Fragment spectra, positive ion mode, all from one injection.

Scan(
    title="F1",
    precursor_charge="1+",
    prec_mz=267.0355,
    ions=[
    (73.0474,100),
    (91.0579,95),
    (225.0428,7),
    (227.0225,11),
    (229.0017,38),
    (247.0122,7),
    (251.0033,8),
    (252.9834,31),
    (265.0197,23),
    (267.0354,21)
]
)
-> Likely metal adduct ion. This scan alone may not settle the call. It comes off at 3 s.

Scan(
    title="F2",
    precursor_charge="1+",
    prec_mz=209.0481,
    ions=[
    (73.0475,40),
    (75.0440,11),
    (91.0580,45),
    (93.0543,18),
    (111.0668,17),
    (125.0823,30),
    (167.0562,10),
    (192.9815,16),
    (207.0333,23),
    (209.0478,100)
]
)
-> Likely metal adduct ion. It comes off at 3 s.

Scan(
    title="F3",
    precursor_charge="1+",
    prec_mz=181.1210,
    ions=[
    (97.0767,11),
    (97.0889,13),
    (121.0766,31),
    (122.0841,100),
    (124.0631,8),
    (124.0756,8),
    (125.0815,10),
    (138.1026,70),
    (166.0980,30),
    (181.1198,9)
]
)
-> Fragments with one fitting formula: 166.0980 C8H12N3O+, 138.1026 C7H12N3+, 124.0756 C7H10NO+, 121.0766 C7H9N2+. No confident formula. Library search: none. It comes off at 6 s.

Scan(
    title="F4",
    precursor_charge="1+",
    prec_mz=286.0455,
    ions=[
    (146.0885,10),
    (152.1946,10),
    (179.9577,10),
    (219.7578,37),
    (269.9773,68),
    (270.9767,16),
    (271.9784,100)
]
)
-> Likely inorganic or metal-containing ion. It comes off at 6 s.

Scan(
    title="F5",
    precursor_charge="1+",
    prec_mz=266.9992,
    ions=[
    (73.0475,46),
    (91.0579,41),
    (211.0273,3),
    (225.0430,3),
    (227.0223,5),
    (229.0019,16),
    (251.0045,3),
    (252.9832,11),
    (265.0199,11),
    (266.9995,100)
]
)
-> Likely metal adduct ion. It comes off at 7 s.

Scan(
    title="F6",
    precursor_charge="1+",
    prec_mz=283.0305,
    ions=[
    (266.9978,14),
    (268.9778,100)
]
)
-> Likely inorganic or metal-containing ion. It comes off at 8 s.

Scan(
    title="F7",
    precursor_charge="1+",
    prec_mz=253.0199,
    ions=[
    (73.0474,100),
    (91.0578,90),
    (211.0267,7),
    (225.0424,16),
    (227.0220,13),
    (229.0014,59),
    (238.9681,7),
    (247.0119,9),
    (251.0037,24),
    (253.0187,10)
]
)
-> Reads as iron adduct ion (FeC7H17O4S+). It comes off at 9 s.

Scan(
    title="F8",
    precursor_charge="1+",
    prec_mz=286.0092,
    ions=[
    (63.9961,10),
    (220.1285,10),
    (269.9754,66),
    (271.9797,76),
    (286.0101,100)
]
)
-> Likely inorganic or metal-containing ion. It comes off at 13 s.

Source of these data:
Mass spectrometer: Q Exactive HF
Preparation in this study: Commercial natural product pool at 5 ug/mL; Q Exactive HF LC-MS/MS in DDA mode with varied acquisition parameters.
Material: commercial natural products pool
Method: DDA, Top 15
Dose: 5 ug/mL
Study: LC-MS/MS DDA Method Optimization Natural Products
